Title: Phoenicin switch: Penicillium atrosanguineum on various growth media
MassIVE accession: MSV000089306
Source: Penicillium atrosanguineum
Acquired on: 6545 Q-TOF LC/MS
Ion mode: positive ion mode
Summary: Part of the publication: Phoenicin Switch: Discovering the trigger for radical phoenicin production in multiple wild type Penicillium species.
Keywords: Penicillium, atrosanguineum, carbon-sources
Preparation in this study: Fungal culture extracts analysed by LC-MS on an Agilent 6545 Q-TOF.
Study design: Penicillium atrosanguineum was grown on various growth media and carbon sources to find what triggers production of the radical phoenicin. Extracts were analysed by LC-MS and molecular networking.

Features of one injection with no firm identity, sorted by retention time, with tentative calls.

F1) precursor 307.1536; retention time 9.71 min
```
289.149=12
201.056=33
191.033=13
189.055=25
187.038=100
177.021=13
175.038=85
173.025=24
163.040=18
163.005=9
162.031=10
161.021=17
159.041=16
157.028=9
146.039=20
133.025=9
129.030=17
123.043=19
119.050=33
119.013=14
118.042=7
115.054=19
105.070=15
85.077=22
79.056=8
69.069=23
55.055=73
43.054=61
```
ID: The ion is C17H23O5+. This scan alone may not settle the call.

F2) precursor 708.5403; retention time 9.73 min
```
708.539=100 (C41H74NO8+ (precursor))
546.487=12 (C35H64NO3+)
530.493=10 (C35H64NO2+)
529.485=3
528.476=58 (C35H62NO2+)
516.462=3 (C30H62NO5+)
510.466=33 (C35H60NO+)
498.469=5
482.473=5 (C34H60N+)
467.454=3
456.329=3 (C25H46NO6+)
366.298=23 (C22H40NO3+)
348.289=6 (C22H38NO2+)
318.277=3
312.250=3
310.238=3 (C18H32NO3+)
276.268=41 (C19H34N+)
259.239=12
252.234=16
235.202=5
102.090=3 (C5H12NO+)
99.042=2
91.040=3 (C3H7O3+)
81.070=5 (C6H9+)
70.066=5 (C4H8N+)
```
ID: A weak lead: HexCer 35:4;O2, C41H73NO8, [M+H]+. Estimated probability 0.59.

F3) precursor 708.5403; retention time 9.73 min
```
528.483=6
510.467=17 (C35H60NO+)
482.470=10 (C34H60N+)
348.289=12 (C22H38NO2+)
330.275=7
294.276=8
276.268=100 (C19H34N+)
259.241=17 (C19H31+)
252.232=41 (C16H30NO+)
217.195=9 (C16H25+)
161.130=14
147.116=11 (C11H15+)
135.117=7 (C10H15+)
109.100=13 (C8H13+)
107.085=10 (C8H11+)
105.070=12 (C8H9+)
97.100=11
95.085=12 (C7H11+)
94.065=7 (C6H8N+)
91.053=6
85.029=8 (C4H5O2+)
83.085=9 (C6H11+)
81.069=10 (C6H9+)
70.065=6 (C4H8N+)
69.069=9 (C5H9+)
67.055=9 (C5H7+)
57.069=9 (C4H9+)
55.054=6 (C4H7+)
```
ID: A weak lead: HexCer 35:4;O2, C41H73NO8, [M+H]+. Estimated probability 0.62.

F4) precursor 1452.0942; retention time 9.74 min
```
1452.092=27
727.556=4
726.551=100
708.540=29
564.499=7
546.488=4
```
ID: The ion is C82H151N2O18+. This ion alone may not settle the call. Some main peaks are unassigned, so the spectrum may be mixed.

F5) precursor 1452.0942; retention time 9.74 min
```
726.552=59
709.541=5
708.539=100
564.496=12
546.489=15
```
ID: The ion is C82H151N2O18+. This ion alone may not settle the call. Some main peaks are unassigned, so the spectrum may be mixed.

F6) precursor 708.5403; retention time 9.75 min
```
708.538=100 (C41H74NO8+ (precursor))
690.531=4 (C41H72NO7+ loss of H2O)
546.489=19 (C35H64NO3+)
530.491=14 (C35H64NO2+)
528.477=50 (C35H62NO2+)
516.471=8
510.466=32 (C35H60NO+)
510.369=2
467.454=5
366.300=13 (C22H40NO3+)
348.288=5 (C22H38NO2+)
318.279=4 (C21H36NO+)
308.251=2
294.283=5
277.251=5 (C19H33O+)
276.268=32 (C19H34N+)
275.235=3
270.241=5
259.240=7
252.232=14 (C16H30NO+)
247.241=3 (C18H31+)
225.218=2
198.217=3
127.039=3 (C6H7O3+)
121.100=4 (C9H13+)
111.117=5 (C8H15+)
82.064=4 (C5H8N+)
56.049=4 (C3H6N+)
```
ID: A weak lead: HexCer 35:4;O2, C41H73NO8, [M+H]+. Estimated probability 0.59.

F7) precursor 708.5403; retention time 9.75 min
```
510.465=13 (C35H60NO+)
498.461=9
482.471=8 (C34H60N+)
348.289=8 (C22H38NO2+)
318.277=5
294.274=7
276.268=100 (C19H34N+)
259.240=6
252.232=49 (C16H30NO+)
235.206=7 (C16H27O+)
205.193=6
135.115=5
133.101=7 (C10H13+)
122.094=7
121.099=6
119.084=7
109.101=10 (C8H13+)
96.081=6 (C6H10N+)
95.085=10 (C7H11+)
94.066=6 (C6H8N+)
93.070=7 (C7H9+)
86.059=7 (C4H8NO+)
85.029=6 (C4H5O2+)
83.084=16
81.070=8 (C6H9+)
71.085=7 (C5H11+)
67.053=8
56.049=11 (C3H6N+)
```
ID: Ion C41H74NO8+, likely [M+H]+ of C41H73NO8; structure open. Estimated probability 0.72.

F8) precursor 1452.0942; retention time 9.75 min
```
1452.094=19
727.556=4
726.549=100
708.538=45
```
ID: The ion is C82H151N2O18+. This ion alone may not settle the call. Some main peaks are unassigned, so the spectrum may be mixed.

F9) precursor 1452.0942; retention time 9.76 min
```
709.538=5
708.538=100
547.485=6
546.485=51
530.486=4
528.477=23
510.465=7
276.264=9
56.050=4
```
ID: The ion is C82H151N2O18+. This ion alone may not settle the call. Some main peaks are unassigned, so the spectrum may be mixed.

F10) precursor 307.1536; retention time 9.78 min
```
289.146=12
243.137=10 (C16H19O2+ loss of CH2O2 + H2O)
201.054=32
191.036=13
189.056=21
187.040=32
175.039=100 (C10H7O3+)
174.031=10 (C10H6O3+•)
173.057=17
173.022=14
162.031=16 (C9H6O3+•)
161.060=12 (C10H9O2+)
159.040=11
157.028=13
135.045=14 (C8H7O2+)
131.048=14
130.040=12 (C9H6O+•)
121.028=9 (C7H5O2+)
119.050=20
115.055=12 (C9H7+)
107.087=19
77.036=11
69.070=35 (C5H9+)
67.056=20
65.039=12 (C5H5+)
57.071=11
55.054=95 (C4H7+)
43.054=16 (C3H7+)
```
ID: Ion C17H23O5+, likely [M+H]+ of C17H22O5; structure open. Estimated probability 0.89.
Candidates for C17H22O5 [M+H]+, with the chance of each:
  CCCCCCCC1CC2=CC(=O)C(C(=O)O)=C(O)C2=CO1 15%
  none of these 85%

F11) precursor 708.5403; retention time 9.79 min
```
708.538=100 (C41H74NO8+ (precursor))
547.484=5 (C39H63O+)
546.488=25 (C35H64NO3+)
531.492=10 (C39H63+)
530.482=16 (C39H62+•)
528.474=81
516.473=9
511.472=7 (C32H63O4+)
510.464=39
507.399=4
482.472=12 (C34H60N+)
366.299=21 (C22H40NO3+)
348.288=9 (C22H38NO2+)
322.273=7 (C20H36NO2+)
312.257=4
308.257=4 (C19H34NO2+)
294.277=6
276.271=22
252.229=15
207.207=6
177.164=7 (C13H21+)
150.082=4
105.073=7
102.091=5 (C5H12NO+)
83.086=6 (C6H11+)
```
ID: A weak lead: HexCer 35:4;O2, C41H73NO8, [M+H]+. Estimated probability 0.58.

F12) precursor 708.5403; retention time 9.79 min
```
528.481=7
510.463=12
498.460=10
482.469=19
348.287=6
294.278=9 (C19H36NO+)
276.268=100 (C19H34N+)
276.240=6
259.237=13
252.232=50 (C16H30NO+)
245.225=6
235.206=7 (C16H27O+)
161.131=7
151.147=6 (C11H19+)
149.131=7
137.132=8 (C10H17+)
133.101=7 (C10H13+)
123.115=9
109.101=9 (C8H13+)
107.085=14 (C8H11+)
105.070=8 (C8H9+)
97.101=9 (C7H13+)
96.081=10 (C6H10N+)
93.069=6 (C7H9+)
83.083=6
81.071=8
69.070=10 (C5H9+)
56.050=18 (C3H6N+)
```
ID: Ion C41H74NO8+, likely [M+H]+ of C41H73NO8; structure open. Estimated probability 0.71.

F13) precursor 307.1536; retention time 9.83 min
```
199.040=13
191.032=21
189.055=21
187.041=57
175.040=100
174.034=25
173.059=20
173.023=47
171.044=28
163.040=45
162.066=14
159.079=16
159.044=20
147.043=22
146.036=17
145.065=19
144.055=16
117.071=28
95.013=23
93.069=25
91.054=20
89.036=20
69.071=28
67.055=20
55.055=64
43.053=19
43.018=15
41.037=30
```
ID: The ion is C17H23O5+. This scan alone may not settle the call.

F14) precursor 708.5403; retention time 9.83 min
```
708.542=100 (C41H74NO8+ (precursor))
546.482=5 (C39H62O+•)
530.649=2
528.478=18 (C35H62NO2+)
225.223=1
```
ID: Likely the lipid HexCer 35:4;O2 (C41H73NO8, [M+H]+). Estimated probability 0.81.

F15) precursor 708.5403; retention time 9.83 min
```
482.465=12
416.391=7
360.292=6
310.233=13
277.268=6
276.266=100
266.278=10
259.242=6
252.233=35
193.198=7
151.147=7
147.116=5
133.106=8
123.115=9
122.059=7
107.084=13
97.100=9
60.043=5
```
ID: Ion formula probably C41H74NO8+.
